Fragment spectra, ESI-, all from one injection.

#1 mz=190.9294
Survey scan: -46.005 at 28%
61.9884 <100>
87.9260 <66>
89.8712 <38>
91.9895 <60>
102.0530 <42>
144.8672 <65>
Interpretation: Likely inorganic or metal-containing ion. This scan alone may not settle the call. (p = 0.78). It comes off at 28.9 min. CE 53.

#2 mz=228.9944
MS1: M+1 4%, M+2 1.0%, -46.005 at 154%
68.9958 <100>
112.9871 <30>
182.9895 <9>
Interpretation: Ion formula probably C4H3F6O4-. (p = 0.84). It comes off at 28.9 min. CE 53.
Annotated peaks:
- 68.9958 CF3-
- 182.9895 C3HF6O2-

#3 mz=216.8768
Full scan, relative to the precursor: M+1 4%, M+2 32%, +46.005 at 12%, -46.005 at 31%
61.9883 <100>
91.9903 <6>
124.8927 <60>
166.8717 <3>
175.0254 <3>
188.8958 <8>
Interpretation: Likely inorganic or metal-containing ion. (p = 0.80). It comes off at 28.9 min. CE 53.

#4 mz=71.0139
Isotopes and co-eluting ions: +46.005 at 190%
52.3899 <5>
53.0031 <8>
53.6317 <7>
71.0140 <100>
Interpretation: Composition C3H3O2-; not identified further. This scan alone may not settle the call. It comes off at 28.8 min. CE 53.

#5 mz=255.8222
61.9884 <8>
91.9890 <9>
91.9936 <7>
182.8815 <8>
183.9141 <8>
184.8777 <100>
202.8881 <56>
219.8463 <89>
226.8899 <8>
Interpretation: Likely inorganic or metal-containing ion. (p = 0.80). It comes off at 28.8 min. CE 53.

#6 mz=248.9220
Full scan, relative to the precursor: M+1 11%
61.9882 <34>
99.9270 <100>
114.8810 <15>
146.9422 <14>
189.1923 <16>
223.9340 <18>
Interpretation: Likely inorganic or metal-containing ion. (p = 0.65). It comes off at 28.8 min. CE 53.

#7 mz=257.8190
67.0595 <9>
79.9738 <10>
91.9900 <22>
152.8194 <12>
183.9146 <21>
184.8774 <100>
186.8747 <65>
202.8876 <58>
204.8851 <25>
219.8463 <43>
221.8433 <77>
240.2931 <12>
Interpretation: Likely inorganic or metal-containing ion. (p = 0.80). It comes off at 28.9 min. CE 53.

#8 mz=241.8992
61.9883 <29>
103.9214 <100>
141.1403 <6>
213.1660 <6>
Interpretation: Likely inorganic or metal-containing ion. This scan alone may not settle the call. (p = 0.78). It comes off at 28.8 min. CE 53.

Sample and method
MS platform: Thermo Q Exactive Orbitrap
Preparation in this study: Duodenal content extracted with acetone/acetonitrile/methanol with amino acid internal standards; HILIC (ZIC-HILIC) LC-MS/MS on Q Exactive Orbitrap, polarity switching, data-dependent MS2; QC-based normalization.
Run type: pooled QC
Run details: material: Duodenum; chromatography: HILIC; Merck SeQuant ZIC-HILIC (150 x 2.1 mm, 5 µm); sample source: Quality Control
Dataset: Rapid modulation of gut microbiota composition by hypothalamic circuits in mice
